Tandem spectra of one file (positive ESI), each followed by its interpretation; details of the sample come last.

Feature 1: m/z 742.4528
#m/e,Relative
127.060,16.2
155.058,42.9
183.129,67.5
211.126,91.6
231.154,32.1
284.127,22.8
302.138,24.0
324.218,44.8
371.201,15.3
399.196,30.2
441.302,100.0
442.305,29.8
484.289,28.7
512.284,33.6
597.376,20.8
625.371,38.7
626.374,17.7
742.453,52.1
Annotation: Tentative composition C38H60N7O8+. The call may need more than this one scan. (p = 0.54). It comes off at 3.5 min.
Structure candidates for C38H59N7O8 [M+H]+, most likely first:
  CCC(C)C(NC(=O)C(NC(=O)C1CCCN1C(=O)C(Cc1ccccc1)NC(=O)C1CCCN1C(=O)CN)C(C)CC)C(=O)NC(C(=O)O)C(C)C (11%)
  CCC(C)C(NC(=O)C1CCCN1C(=O)C(Cc1ccccc1)NC(=O)C1CCCN1C(=O)CN)C(=O)NC(CC(C)C)C(=O)NC(C(=O)O)C(C)C (6%)
  none of these (83%)
Peak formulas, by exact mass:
  155.058 C7H9NO3+•
  284.127 C15H16N4O2+•
  302.138 C17H20NO4+
  371.201 C26H27O2+
  399.196 C27H27O3+
  484.289 C21H38N7O6+
  597.376 C32H49N6O5+
  625.371 C33H49N6O6+
  742.453 C38H60N7O8+ (precursor)

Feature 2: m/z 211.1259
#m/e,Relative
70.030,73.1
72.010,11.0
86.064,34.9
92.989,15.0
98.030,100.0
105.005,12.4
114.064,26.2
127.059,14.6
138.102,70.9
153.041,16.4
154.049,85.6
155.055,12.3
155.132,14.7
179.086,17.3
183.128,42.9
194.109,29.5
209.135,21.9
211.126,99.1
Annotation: Formula: undetermined. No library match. It comes off at 4.7 min.

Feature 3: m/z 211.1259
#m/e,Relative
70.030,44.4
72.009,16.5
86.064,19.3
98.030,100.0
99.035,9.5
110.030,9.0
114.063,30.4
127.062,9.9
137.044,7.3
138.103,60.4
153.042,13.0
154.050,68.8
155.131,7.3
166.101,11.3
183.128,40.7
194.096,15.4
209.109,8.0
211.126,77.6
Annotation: Formula: undetermined. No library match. It comes off at 5.3 min.

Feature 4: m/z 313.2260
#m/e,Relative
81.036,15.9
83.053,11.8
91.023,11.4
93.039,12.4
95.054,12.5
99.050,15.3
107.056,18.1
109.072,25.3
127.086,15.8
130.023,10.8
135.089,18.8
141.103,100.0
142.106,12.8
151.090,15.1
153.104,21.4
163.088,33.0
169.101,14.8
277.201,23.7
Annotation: Small ions: 169.101 C13H13+, 141.103 C7H13N2O+, 127.086 C6H11N2O+. Formula: undetermined. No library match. It comes off at 4.1 min.

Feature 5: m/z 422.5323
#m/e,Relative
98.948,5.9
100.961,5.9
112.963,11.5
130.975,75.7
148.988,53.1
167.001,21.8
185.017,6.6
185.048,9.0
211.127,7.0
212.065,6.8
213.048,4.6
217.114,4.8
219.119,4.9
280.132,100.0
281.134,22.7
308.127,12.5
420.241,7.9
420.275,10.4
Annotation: Likely inorganic or metal-containing ion. This scan alone may not settle the call. (p = 0.78). It comes off at 4.5 min.

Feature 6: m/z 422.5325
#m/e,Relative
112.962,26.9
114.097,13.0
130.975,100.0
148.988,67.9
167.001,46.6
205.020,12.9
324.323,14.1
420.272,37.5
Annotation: Likely inorganic or metal-containing ion. (p = 0.80). It comes off at 5.4 min.

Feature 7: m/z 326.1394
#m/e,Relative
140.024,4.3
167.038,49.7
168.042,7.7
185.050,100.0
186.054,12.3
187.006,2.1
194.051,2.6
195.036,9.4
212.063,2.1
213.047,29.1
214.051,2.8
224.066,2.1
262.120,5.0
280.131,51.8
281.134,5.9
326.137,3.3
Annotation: Tentative composition C19H20NO4+. Much of the strong signal is not assigned to this ion. It comes off at 4.6 min.

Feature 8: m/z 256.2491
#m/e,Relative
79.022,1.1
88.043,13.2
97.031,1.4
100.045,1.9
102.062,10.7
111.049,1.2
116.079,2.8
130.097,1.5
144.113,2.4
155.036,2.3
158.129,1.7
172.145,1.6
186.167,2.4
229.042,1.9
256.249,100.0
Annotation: Formula: undetermined. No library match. It comes off at 5.9 min.

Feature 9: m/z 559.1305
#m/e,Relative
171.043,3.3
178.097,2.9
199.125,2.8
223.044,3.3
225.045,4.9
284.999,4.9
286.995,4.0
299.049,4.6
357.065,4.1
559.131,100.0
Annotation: Tentative composition C26H25ClN6NaO3S+. This scan alone may not settle the call. (p = 0.69). It comes off at 6.2 min.
Structure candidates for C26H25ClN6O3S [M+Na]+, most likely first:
  N#CCCN(C1CCCC1)S(=O)(=O)c1ccc(Nc2ncc3c(n2)-c2ccc(Cl)cc2NC(=O)C3)cc1 (8%)
  [C-]#[N+]CCN(C1CCCC1)S(=O)(=O)c1ccc(Nc2ncc3c(n2)-c2ccc(Cl)cc2NC(=O)C3)cc1 (3%)
  none of these (89%)
Peak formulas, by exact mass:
  178.097 C9H12N3O+
  559.131 C26H25ClN6NaO3S+ (precursor)

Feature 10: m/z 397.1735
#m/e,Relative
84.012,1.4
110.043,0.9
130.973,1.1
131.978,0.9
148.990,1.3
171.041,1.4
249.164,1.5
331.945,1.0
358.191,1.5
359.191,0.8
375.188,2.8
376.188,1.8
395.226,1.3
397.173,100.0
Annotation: Tentative composition C20H26N2NaO5+. This scan alone may not settle the call. It comes off at 4.6 min.

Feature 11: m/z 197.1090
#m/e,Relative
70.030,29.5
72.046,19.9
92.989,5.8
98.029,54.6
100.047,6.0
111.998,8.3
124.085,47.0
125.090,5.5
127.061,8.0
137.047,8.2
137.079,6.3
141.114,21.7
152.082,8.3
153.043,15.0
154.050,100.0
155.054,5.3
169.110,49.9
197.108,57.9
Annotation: Formula: undetermined. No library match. It comes off at 4.9 min.

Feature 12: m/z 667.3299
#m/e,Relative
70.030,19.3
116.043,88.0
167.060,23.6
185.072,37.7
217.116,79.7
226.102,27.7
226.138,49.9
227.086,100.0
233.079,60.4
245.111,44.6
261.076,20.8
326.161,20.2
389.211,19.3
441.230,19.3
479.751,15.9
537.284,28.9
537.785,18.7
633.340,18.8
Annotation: Neutral losses: H2S to 633.340. Formula: undetermined. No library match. It comes off at 3.1 min.

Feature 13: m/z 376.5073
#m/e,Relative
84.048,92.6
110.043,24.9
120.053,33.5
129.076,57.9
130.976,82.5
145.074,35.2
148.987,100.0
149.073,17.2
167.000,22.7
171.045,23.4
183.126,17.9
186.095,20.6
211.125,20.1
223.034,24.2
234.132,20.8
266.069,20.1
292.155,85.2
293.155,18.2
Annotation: Likely inorganic or metal-containing ion. This scan alone may not settle the call. (p = 0.78). It comes off at 4.3 min.

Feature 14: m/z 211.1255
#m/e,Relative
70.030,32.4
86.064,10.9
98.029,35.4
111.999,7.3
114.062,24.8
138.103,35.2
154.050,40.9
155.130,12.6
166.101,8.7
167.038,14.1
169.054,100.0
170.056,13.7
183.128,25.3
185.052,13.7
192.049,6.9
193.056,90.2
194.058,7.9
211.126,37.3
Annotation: Formula: undetermined. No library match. It comes off at 4.0 min.

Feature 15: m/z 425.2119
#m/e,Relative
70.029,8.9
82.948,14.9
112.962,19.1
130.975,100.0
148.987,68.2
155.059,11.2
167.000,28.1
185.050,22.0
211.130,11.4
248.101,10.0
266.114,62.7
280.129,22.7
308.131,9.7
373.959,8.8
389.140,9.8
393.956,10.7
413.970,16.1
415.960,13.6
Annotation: Small ions: 70.029 C3H4NO+. Formula: undetermined. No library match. It comes off at 4.7 min.

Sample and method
Sample origin: Staphylococcus sp.
MS platform: impact HD
Study design: Bacterial and fungal isolates from healthy human skin were grown in TSB and their culture extracts profiled by LC-MS/MS. The dataset is a metabolomic resource of individual isolates, with internal QC runs and no designed comparison groups.
Preparation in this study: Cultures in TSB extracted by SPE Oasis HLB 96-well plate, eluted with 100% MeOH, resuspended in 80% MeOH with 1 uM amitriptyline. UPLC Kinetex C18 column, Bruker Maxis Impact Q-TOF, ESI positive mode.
Material: culture extract of skin isolate
Extract: SPE HLB, 100% MeOH elution
Setting: human skin isolate
Medium: TSB
Data set: Human Skin Microbiome Isolates
Tags: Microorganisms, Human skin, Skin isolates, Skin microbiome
